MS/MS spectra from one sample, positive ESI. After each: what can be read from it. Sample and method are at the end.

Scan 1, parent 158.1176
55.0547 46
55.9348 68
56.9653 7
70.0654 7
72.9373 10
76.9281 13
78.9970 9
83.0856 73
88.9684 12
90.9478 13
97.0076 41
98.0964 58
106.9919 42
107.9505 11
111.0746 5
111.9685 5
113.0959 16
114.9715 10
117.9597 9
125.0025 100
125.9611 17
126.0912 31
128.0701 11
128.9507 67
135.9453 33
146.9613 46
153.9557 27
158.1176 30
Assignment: The ion is C8H16NO2+. This scan alone may not settle the call. Much of the strong signal is not assigned to this ion. RT = 2.0 min

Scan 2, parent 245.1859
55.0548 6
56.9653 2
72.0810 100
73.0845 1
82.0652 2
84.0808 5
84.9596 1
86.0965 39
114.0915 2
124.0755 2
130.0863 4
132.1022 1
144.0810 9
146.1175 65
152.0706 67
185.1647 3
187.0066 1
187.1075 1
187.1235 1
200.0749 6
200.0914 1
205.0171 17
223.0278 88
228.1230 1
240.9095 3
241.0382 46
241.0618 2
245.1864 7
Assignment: C12H25N2O3+; most likely C12H24N2O3 as [M+H]+. No structure assigned. RT = 2.0 min

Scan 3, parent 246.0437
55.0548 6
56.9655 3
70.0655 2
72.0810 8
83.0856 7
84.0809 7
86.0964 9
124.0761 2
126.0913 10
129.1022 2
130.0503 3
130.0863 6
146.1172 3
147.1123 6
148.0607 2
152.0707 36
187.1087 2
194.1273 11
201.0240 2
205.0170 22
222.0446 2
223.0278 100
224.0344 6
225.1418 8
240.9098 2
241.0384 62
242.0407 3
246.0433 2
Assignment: Low-mass fragments fit 152.0707 C8H10NO2+, 126.0913 C7H12NO+, 84.0809 C5H10N+, 83.0856 C6H11+, 72.0810 C4H10N+, 55.0548 C4H7+. RT = 2.0 min

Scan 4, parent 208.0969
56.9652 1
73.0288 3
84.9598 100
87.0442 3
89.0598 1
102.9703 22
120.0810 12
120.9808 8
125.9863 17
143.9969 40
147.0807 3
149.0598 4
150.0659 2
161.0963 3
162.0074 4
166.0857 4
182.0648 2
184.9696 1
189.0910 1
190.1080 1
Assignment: Likely calcium adduct ion: CaC5H18N3O3+. RT = 2.1 min

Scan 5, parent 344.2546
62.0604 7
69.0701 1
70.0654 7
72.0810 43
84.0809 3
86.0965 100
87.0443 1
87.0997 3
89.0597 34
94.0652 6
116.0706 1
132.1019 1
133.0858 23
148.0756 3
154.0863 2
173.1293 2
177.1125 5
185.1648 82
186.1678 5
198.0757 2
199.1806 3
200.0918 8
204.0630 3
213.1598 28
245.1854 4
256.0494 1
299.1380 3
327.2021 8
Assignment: Tentatively Val-Leu-Ile, CCC(C)C(NC(=O)C(CC(C)C)NC(=O)C(N)C(C)C)C(=O)O or a related isomer (C17H33N3O4, [M+H]+). Class: Polypeptides. RT = 2.0 min.
Peaks:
245.1854 = C12H25N2O3+ (loss of C5H9NO)
213.1598 = C11H21N2O2+
200.0918 = C9H14NO4+
185.1648 = C10H21N2O+
94.0652 = C6H8N+
86.0965 = C5H12N+
72.0810 = C4H10N+
70.0654 = C4H8N+
62.0604 = C2H8NO+
Structure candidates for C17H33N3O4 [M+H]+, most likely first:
Val-Ile-Ile, CCC(C)C(NC(=O)C(NC(=O)C(N)C(C)C)C(C)CC)C(=O)O (6%)
Val-Ile-Leu, CCC(C)C(NC(=O)C(N)C(C)C)C(=O)NC(CC(C)C)C(=O)O (4%)
Val-Leu-Ile, CCC(C)C(NC(=O)C(CC(C)C)NC(=O)C(N)C(C)C)C(=O)O (3%)
something else (87%)

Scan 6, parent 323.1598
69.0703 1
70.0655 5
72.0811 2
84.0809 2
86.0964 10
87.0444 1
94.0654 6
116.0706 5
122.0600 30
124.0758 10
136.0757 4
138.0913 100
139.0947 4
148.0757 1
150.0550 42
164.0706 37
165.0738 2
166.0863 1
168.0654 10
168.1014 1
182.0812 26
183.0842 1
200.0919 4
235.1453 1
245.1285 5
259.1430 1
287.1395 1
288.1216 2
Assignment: Ion formula probably C16H23N2O5+. This scan alone may not settle the call. RT = 2.0 min.
Peaks:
245.1285 = C14H17N2O2+ (loss of C2H6O3)
200.0919 = C9H14NO4+
182.0812 = C9H12NO3+
168.0654 = C8H10NO3+
164.0706 = C9H10NO2+
150.0550 = C8H8NO2+
138.0913 = C8H12NO+
124.0758 = C7H10NO+
122.0600 = C7H8NO+
116.0706 = C5H10NO2+
94.0654 = C6H8N+
86.0964 = C5H12N+
70.0655 = C4H8N+

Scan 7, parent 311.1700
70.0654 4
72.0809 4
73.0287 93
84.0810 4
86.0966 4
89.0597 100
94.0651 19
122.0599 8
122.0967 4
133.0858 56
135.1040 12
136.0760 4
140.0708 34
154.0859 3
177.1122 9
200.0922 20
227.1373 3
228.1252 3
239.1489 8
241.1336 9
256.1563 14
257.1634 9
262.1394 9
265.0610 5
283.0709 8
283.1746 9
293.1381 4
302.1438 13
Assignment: C13H27O8+; most likely C13H26O8 as [M+H]+. No structure assigned. RT = 2.1 min.
Peaks:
283.1746 = C12H27O7+ (loss of CO)
239.1489 = C10H23O6+ (loss of C3H4O2)
177.1122 = C8H17O4+
133.0858 = C6H13O3+
89.0597 = C4H9O2+
73.0287 = C3H5O2+
Structure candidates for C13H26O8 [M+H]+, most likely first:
O=COCCOCCOCCOCCOCCOCCO (54%)
O=C(O)CCOCCOCCOCCOCCOCCO (5%)
something else (41%)

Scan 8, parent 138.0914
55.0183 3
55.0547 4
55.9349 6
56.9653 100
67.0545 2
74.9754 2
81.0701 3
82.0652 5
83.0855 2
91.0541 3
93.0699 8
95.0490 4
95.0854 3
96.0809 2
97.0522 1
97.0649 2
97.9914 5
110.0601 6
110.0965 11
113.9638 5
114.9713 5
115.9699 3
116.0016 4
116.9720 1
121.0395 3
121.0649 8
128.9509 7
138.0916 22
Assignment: Ion formula probably C8H12NO+. This scan alone may not settle the call. Much of the strong signal is not assigned to this ion. RT = 1.9 min

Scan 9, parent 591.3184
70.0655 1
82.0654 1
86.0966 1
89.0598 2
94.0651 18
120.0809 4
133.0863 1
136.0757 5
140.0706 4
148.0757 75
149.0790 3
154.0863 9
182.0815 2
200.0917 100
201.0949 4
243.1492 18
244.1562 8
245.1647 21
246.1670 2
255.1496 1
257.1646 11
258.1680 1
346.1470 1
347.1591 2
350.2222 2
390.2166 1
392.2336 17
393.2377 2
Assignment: C33H43N4O6+; most likely C33H42N4O6 as [M+H]+. No structure assigned. Class: Tetrapyrroles and derivatives. RT = 2.1 min.
Peaks:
392.2336 = C24H30N3O2+
257.1646 = C16H21N2O+
245.1647 = C15H21N2O+
243.1492 = C15H19N2O+
200.0917 = C9H14NO4+
154.0863 = C8H12NO2+
148.0757 = C9H10NO+
136.0757 = C8H10NO+
120.0809 = C8H10N+
94.0651 = C6H8N+

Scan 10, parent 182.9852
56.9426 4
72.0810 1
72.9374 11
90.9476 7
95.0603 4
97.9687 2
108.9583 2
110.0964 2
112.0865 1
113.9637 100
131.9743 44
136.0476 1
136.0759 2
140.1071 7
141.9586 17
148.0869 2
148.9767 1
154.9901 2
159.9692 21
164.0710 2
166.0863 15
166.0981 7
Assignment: Reads as inorganic or metal-containing ion. RT = 2.0 min

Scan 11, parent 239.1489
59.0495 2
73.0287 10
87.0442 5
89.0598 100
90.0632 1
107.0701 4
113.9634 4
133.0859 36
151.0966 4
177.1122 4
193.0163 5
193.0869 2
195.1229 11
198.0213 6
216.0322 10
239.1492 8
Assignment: Likely pentaethylene glycol, OCCOCCOCCOCCOCCO (C10H22O6, [M+H]+). Class: Organooxygen compounds. RT = 2.0 min.
Peaks:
239.1492 = C10H23O6+ precursor
195.1229 = C8H19O5+ (loss of C2H4O)
177.1122 = C8H17O4+ (piece *CCOCCOCCOCCO)
133.0859 = C6H13O3+ (piece *CCOCCOCCO)
107.0701 = C4H11O3+ (piece *OCCOCCO)
89.0598 = C4H9O2+ (piece *CCOCCO)
87.0442 = C4H7O2+
73.0287 = C3H5O2+
Structure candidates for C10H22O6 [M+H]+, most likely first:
pentaethylene glycol, OCCOCCOCCOCCOCCO (86%)
something else (14%)

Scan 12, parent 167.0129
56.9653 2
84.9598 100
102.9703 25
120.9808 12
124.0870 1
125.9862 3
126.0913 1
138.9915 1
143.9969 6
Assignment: Reads as inorganic or metal-containing ion. RT = 1.9 min

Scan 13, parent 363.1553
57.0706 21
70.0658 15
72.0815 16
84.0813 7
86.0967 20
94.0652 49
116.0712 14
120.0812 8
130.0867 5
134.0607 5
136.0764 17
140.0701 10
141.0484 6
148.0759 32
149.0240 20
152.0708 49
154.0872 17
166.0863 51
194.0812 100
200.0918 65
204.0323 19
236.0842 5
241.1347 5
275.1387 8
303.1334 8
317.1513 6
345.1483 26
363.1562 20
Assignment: Ion formula probably C18H23N2O6+. RT = 2.1 min.
Peaks:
363.1562 = C18H23N2O6+ precursor
303.1334 = C16H19N2O4+ (loss of C2H4O2)
275.1387 = C15H19N2O3+ (loss of C3H4O3)
200.0918 = C9H14NO4+
194.0812 = C10H12NO3+
166.0863 = C9H12NO2+
152.0708 = C8H10NO2+
149.0240 = C8H5O3+
148.0759 = C9H10NO+
140.0701 = C7H10NO2+
136.0764 = C8H10NO+
134.0607 = C8H8NO+
130.0867 = C6H12NO2+
120.0812 = C8H10N+
116.0712 = C5H10NO2+
94.0652 = C6H8N+
86.0967 = C5H12N+
84.0813 = C5H10N+
72.0815 = C4H10N+
70.0658 = C4H8N+
57.0706 = C4H9+

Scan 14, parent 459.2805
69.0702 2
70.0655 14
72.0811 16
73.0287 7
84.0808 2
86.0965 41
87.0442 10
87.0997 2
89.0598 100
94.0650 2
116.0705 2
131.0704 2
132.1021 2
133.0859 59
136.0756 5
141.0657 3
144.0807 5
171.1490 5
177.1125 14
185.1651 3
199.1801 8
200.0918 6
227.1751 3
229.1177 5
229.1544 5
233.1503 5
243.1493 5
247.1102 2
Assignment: Low-mass fragments fit 144.0807 C10H10N+, 133.0859 C6H13O3+, 89.0598 C4H9O2+, 87.0442 C4H7O2+, 86.0965 C5H12N+, 73.0287 C3H5O2+, 72.0811 C4H10N+, 70.0655 C4H8N+. Formula candidates: C21H39N4O7+ 0.14. RT = 2.0 min

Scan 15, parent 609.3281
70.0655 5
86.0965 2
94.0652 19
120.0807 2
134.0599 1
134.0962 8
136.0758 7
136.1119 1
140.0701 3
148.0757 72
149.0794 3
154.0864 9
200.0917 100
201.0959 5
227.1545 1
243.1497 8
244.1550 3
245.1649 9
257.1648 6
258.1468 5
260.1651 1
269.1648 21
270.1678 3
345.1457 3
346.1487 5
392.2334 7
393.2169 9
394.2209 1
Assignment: Ion formula probably C33H45N4O7+. Another ion of the same compound would help confirm this. RT = 2.0 min.
Peaks:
393.2169 = C24H29N2O3+
392.2334 = C24H30N3O2+
269.1648 = C17H21N2O+
257.1648 = C16H21N2O+
245.1649 = C15H21N2O+
243.1497 = C15H19N2O+
200.0917 = C9H14NO4+
154.0864 = C8H12NO2+
148.0757 = C9H10NO+
136.0758 = C8H10NO+
134.0962 = C9H12N+
94.0652 = C6H8N+
70.0655 = C4H8N+

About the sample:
Source given for the study: environmental samples
Mass spectrometer: Q Exactive
Preparation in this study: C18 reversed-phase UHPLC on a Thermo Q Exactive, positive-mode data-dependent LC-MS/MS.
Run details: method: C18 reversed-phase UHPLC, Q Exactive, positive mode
Data set: EMP 500 Metabolomics
Keywords: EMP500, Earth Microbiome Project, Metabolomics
